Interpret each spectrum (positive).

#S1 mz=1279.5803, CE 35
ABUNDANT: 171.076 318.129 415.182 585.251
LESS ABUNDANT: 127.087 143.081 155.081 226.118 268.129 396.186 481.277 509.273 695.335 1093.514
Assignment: Fragments with one fitting formula: 171.076 C7H11N2O3+, 155.081 C7H11N2O2+, 143.081 C6H11N2O2+, 127.087 C6H11N2O+.

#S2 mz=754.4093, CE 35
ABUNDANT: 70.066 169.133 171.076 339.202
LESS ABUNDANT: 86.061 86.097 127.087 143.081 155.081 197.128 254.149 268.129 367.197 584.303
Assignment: Fragments with one fitting formula: 171.076 C7H11N2O3+, 169.133 C9H17N2O+, 155.081 C7H11N2O2+, 143.081 C6H11N2O2+, 127.087 C6H11N2O+, 86.097 C5H12N+, 86.061 C4H8NO+.

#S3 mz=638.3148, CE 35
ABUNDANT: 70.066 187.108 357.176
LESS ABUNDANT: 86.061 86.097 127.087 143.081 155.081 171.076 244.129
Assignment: Ion C28H44N7O10+, likely [M+H]+ of C28H43N7O10; structure open.
Annotated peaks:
  m/z 70.066 C4H8N+
  m/z 86.061 C4H8NO+
  m/z 86.097 C5H12N+
  m/z 127.087 C6H11N2O+
  m/z 143.081 C6H11N2O2+
  m/z 155.081 C7H11N2O2+
  m/z 171.076 C7H11N2O3+
  m/z 187.108 C8H15N2O3+
  m/z 244.129 C10H18N3O4+

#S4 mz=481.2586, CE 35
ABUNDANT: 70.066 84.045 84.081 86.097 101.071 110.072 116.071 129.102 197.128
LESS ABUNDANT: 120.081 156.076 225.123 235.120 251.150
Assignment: Fragments with one fitting formula: 129.102 C6H13N2O+, 120.081 C8H10N+, 116.071 C5H10NO2+, 110.072 C5H8N3+, 101.071 C4H9N2O+, 86.097 C5H12N+, 84.081 C5H10N+, 84.045 C4H6NO+.

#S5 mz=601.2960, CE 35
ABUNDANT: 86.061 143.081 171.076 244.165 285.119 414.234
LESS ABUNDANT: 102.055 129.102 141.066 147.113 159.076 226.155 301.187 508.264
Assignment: Fragments with one fitting formula: 171.076 C7H11N2O3+, 159.076 C6H11N2O3+, 147.113 C6H15N2O2+, 143.081 C6H11N2O2+, 141.066 C6H9N2O2+, 129.102 C6H13N2O+, 102.055 C4H8NO2+, 86.061 C4H8NO+.

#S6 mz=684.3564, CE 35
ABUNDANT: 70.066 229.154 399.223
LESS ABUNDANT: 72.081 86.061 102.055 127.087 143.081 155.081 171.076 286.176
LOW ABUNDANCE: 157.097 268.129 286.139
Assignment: Fragments with one fitting formula: 171.076 C7H11N2O3+, 157.097 C7H13N2O2+, 155.081 C7H11N2O2+, 143.081 C6H11N2O2+, 127.087 C6H11N2O+, 102.055 C4H8NO2+, 86.061 C4H8NO+.

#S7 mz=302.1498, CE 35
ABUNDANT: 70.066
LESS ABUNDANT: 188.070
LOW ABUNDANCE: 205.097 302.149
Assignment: [M+H]+ of C16H19N3O3; probably prolyltryptophan, O=C(O)C(Cc1c[nH]c2ccccc12)NC(=O)C1CCCN1 or a near isomer.
Candidates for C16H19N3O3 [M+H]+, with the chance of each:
  prolyltryptophan, O=C(O)C(Cc1c[nH]c2ccccc12)NC(=O)C1CCCN1, p=76%
  other, p=24%
Annotated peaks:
  m/z 70.066 C4H8N+
  m/z 188.070 C11H10NO2+
  m/z 205.097 C11H13N2O2+ (C5H7NO lost)
  m/z 302.149 precursor

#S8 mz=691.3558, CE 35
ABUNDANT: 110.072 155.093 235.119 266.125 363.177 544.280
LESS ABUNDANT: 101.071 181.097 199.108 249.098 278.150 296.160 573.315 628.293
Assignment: Fragments with one fitting formula: 155.093 C6H11N4O+, 110.072 C5H8N3+, 101.071 C4H9N2O+.

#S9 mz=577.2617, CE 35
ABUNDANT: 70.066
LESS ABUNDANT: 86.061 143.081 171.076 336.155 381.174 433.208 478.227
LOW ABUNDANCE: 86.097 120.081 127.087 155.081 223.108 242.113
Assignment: Fragments with one fitting formula: 171.076 C7H11N2O3+, 143.081 C6H11N2O2+, 127.087 C6H11N2O+, 86.061 C4H8NO+.

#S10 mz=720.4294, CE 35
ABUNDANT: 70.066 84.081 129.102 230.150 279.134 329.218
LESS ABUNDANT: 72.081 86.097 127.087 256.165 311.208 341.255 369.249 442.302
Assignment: Tentatively CCC(C)C(NC(=O)C(NC(=O)C(CCCCN)NC(=O)C(N)C(C)O)C(C)C)C(=O)N1CCCC1C(=O)NC(Cc1ccc(O)cc1)C(=O)O or a related isomer (C35H57N7O9, [M+H]+).
Candidates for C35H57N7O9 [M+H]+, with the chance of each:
  CCC(C)C(NC(=O)C(NC(=O)C(CCCCN)NC(=O)C(N)C(C)O)C(C)C)C(=O)N1CCCC1C(=O)NC(Cc1ccc(O)cc1)C(=O)O, p=14%
  other, p=86%
Annotated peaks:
  m/z 70.066 C4H8N+
  m/z 72.081 C4H10N+
  m/z 84.081 C5H10N+
  m/z 86.097 C5H12N+
  m/z 127.087 C6H11N2O+
  m/z 129.102 C6H13N2O+
  m/z 230.150 C10H20N3O3+
  m/z 256.165 C12H22N3O3+
  m/z 279.134 C14H19N2O4+
  m/z 311.208 C15H27N4O3+
  m/z 329.218 C15H29N4O4+
  m/z 341.255 C17H33N4O3+
  m/z 369.249 C17H37O8+

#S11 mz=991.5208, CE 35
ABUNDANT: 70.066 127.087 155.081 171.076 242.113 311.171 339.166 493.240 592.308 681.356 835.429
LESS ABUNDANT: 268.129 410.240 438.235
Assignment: Ion formula probably C44H71N12O14+.
Annotated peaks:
  m/z 70.066 C4H8N+
  m/z 127.087 C6H11N2O+
  m/z 155.081 C7H11N2O2+
  m/z 171.076 C7H11N2O3+
  m/z 242.113 C10H16N3O4+
  m/z 268.129 C12H18N3O4+
  m/z 410.240 C19H32N5O5+
  m/z 835.429 C32H59N12O14+

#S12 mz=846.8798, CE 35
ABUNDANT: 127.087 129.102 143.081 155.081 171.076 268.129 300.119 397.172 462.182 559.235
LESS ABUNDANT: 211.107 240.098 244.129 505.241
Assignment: Fragments with one fitting formula: 171.076 C7H11N2O3+, 155.081 C7H11N2O2+, 143.081 C6H11N2O2+, 129.102 C6H13N2O+, 127.087 C6H11N2O+.

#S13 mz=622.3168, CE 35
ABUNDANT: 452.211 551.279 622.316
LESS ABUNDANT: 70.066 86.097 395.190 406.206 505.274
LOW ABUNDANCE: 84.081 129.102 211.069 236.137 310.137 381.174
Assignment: Fragments with one fitting formula: 129.102 C6H13N2O+, 86.097 C5H12N+, 84.081 C5H10N+.

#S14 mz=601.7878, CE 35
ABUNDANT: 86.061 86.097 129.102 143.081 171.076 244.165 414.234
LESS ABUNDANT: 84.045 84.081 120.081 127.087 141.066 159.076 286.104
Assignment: Fragments with one fitting formula: 171.076 C7H11N2O3+, 159.076 C6H11N2O3+, 143.081 C6H11N2O2+, 141.066 C6H9N2O2+, 129.102 C6H13N2O+, 127.087 C6H11N2O+, 120.081 C8H10N+, 86.097 C5H12N+, 86.061 C4H8NO+, 84.081 C5H10N+, 84.045 C4H6NO+.

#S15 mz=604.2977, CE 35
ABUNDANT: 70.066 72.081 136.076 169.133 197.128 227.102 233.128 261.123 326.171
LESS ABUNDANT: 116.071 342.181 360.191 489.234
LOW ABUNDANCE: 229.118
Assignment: [M+H]+ of C29H41N5O9; probably beta-casochemotide-1, CC(C)C(NC(=O)C1CCCN1C(=O)C(N)Cc1ccc(O)cc1)C(=O)NC(CCC(=O)O)C(=O)N1CCCC1C(=O)O or a near isomer. Likely class: Polypeptides.
Candidates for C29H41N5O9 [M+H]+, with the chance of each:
  beta-casochemotide-1, CC(C)C(NC(=O)C1CCCN1C(=O)C(N)Cc1ccc(O)cc1)C(=O)NC(CCC(=O)O)C(=O)N1CCCC1C(=O)O, p=77%
  other, p=23%
Annotated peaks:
  m/z 70.066 C4H8N+
  m/z 72.081 C4H10N+
  m/z 116.071 C5H10NO2+
  m/z 136.076 C8H10NO+
  m/z 169.133 C9H17N2O+
  m/z 197.128 C10H17N2O2+
  m/z 227.102 C10H15N2O4+
  m/z 229.118 C10H17N2O4+
  m/z 233.128 C13H17N2O2+
  m/z 261.123 C14H17N2O3+
  m/z 326.171 C15H24N3O5+
  m/z 342.181 C19H24N3O3+
  m/z 489.234 C24H33N4O7+

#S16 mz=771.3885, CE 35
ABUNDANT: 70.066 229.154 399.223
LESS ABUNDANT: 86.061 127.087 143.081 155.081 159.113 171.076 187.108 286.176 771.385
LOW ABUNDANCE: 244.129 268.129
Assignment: Ion formula probably C33H55N8O13+.
Annotated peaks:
  m/z 70.066 C4H8N+
  m/z 86.061 C4H8NO+
  m/z 127.087 C6H11N2O+
  m/z 143.081 C6H11N2O2+
  m/z 155.081 C7H11N2O2+
  m/z 159.113 C7H15N2O2+
  m/z 171.076 C7H11N2O3+
  m/z 187.108 C8H15N2O3+
  m/z 229.154 C11H21N2O3+
  m/z 244.129 C10H18N3O4+
  m/z 268.129 C12H18N3O4+
  m/z 286.176 C13H24N3O4+
  m/z 771.385 precursor

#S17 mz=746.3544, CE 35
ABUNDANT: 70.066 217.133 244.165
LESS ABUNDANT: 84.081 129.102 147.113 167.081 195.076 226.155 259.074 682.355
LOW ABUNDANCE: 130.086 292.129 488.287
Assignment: Ion C35H52N7O9S+, likely [M+H]+ of C35H51N7O9S; structure open.
Annotated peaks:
  m/z 70.066 C4H8N+
  m/z 84.081 C5H10N+
  m/z 129.102 C6H13N2O+
  m/z 130.086 C6H12NO2+
  m/z 147.113 C6H15N2O2+
  m/z 167.081 C8H11N2O2+
  m/z 195.076 C9H11N2O3+
  m/z 217.133 C13H17N2O+
  m/z 226.155 C11H20N3O2+
  m/z 244.165 C11H22N3O3+
  m/z 259.074 C10H15N2O4S+
  m/z 292.129 C14H18N3O4+
  m/z 682.355 C34H48N7O8+ (CH4OS lost)

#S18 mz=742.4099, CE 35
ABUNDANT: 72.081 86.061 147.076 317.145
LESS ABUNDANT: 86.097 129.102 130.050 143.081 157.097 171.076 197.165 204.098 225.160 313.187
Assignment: Tentatively CCC(C)C(NC(=O)C(NC(=O)C(CCCCN)NC(=O)C(N)C(C)O)C(C)C)C(=O)N1CCCC1C(=O)NC(Cc1ccc(O)cc1)C(=O)O or a related isomer (C35H57N7O9, [M+Na]+). This ion alone may not settle the call.
Annotated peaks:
  m/z 72.081 C4H10N+
  m/z 86.061 C4H8NO+
  m/z 86.097 C5H12N+
  m/z 129.102 C6H13N2O+
  m/z 130.050 C5H8NO3+
  m/z 143.081 C6H11N2O2+
  m/z 147.076 C5H11N2O3+
  m/z 157.097 C7H13N2O2+
  m/z 171.076 C7H11N2O3+
  m/z 197.165 C11H21N2O+
  m/z 225.160 C12H21N2O2+

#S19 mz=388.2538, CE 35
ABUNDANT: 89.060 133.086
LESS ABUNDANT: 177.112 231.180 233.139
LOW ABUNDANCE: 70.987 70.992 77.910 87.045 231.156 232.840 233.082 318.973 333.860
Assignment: Tentatively Octaethylene glycol, OCCOCCOCCOCCOCCOCCOCCOCCO (C16H34O9, [M+NH4]+). This ion alone may not settle the call.
Annotated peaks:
  m/z 87.045 C4H7O2+
  m/z 89.060 C4H9O2+
  m/z 133.086 C6H13O3+
  m/z 177.112 C8H17O4+

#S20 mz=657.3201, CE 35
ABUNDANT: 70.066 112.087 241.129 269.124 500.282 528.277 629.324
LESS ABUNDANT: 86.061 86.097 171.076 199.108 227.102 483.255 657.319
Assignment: Precursor loses C5H7NO3 to 528.277. Fragments with one fitting formula: 171.076 C7H11N2O3+, 112.087 C5H10N3+, 86.097 C5H12N+, 86.061 C4H8NO+.

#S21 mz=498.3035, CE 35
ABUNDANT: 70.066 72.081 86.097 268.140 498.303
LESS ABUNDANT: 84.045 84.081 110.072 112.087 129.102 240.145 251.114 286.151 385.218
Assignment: Ion C22H40N7O6+, likely [M+H]+ of C22H39N7O6; structure open.
Candidates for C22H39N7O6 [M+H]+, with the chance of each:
  CC(C)CC(NC(=O)C(CCCNC(=N)N)NC(=O)C1CCC(=O)N1)C(=O)NC(C(=O)O)C(C)C (in silico), p=12%
  other, p=88%
Annotated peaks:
  m/z 70.066 C4H8N+
  m/z 72.081 C4H10N+
  m/z 84.045 C4H6NO+
  m/z 84.081 C5H10N+
  m/z 86.097 C5H12N+
  m/z 110.072 C5H8N3+
  m/z 112.087 C5H10N3+
  m/z 129.102 C6H13N2O+
  m/z 251.114 C11H15N4O3+
  m/z 268.140 C11H18N5O3+
  m/z 286.151 C11H20N5O4+
  m/z 498.303 precursor

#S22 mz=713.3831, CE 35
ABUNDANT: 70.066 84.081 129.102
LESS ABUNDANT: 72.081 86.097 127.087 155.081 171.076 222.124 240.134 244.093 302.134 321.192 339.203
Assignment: Fragments with one fitting formula: 171.076 C7H11N2O3+, 155.081 C7H11N2O2+, 129.102 C6H13N2O+, 127.087 C6H11N2O+, 86.097 C5H12N+, 84.081 C5H10N+.

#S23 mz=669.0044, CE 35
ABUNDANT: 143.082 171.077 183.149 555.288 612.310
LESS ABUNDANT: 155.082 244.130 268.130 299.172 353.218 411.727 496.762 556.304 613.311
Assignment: Fragments with one fitting formula: 171.077 C7H11N2O3+, 155.082 C7H11N2O2+, 143.082 C6H11N2O2+.

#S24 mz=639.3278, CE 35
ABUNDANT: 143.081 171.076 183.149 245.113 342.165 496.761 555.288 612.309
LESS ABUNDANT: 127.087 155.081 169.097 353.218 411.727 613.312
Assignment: Fragments with one fitting formula: 171.076 C7H11N2O3+, 169.097 C8H13N2O2+, 155.081 C7H11N2O2+, 143.081 C6H11N2O2+, 127.087 C6H11N2O+.

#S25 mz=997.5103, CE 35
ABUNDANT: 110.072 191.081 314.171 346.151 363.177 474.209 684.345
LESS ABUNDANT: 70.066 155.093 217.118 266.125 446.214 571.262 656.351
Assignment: Ion formula probably C46H69N12O13+.
Annotated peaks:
  m/z 70.066 C4H8N+
  m/z 110.072 C5H8N3+
  m/z 155.093 C6H11N4O+
  m/z 191.081 C10H11N2O2+
  m/z 217.118 C9H17N2O4+
  m/z 314.171 C14H24N3O5+

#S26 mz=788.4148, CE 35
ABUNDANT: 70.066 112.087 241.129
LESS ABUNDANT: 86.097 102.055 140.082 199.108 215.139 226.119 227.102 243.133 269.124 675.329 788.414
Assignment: Ion C33H58N9O13+, likely [M+H]+ of C33H57N9O13; structure open.
Annotated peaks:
  m/z 70.066 C4H8N+
  m/z 86.097 C5H12N+
  m/z 102.055 C4H8NO2+
  m/z 112.087 C5H10N3+
  m/z 140.082 C6H10N3O+
  m/z 199.108 C9H15N2O3+
  m/z 215.139 C10H19N2O3+
  m/z 226.119 C10H16N3O3+
  m/z 227.102 C10H15N2O4+
  m/z 788.414 precursor

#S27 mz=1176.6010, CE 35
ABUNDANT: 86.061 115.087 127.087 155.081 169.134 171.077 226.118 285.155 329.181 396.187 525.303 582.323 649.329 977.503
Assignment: Fragments with one fitting formula: 171.077 C7H11N2O3+, 169.134 C9H17N2O+, 155.081 C7H11N2O2+, 127.087 C6H11N2O+, 115.087 C5H11N2O+, 86.061 C4H8NO+.

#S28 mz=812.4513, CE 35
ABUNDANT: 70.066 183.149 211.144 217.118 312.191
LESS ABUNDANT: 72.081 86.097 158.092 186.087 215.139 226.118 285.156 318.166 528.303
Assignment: Ion formula probably C36H62N9O12+.
Annotated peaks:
  m/z 70.066 C4H8N+
  m/z 72.081 C4H10N+
  m/z 86.097 C5H12N+
  m/z 158.092 C6H12N3O2+
  m/z 183.149 C10H19N2O+
  m/z 186.087 C7H12N3O3+
  m/z 211.144 C11H19N2O2+
  m/z 215.139 C10H19N2O3+
  m/z 217.118 C9H17N2O4+
  m/z 226.118 C10H16N3O3+
  m/z 312.191 C15H26N3O4+
  m/z 318.166 C13H24N3O6+

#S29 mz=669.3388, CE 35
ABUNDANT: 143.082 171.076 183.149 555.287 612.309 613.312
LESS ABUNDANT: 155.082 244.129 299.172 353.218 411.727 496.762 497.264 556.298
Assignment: Fragments with one fitting formula: 171.076 C7H11N2O3+, 155.082 C7H11N2O2+, 143.082 C6H11N2O2+.
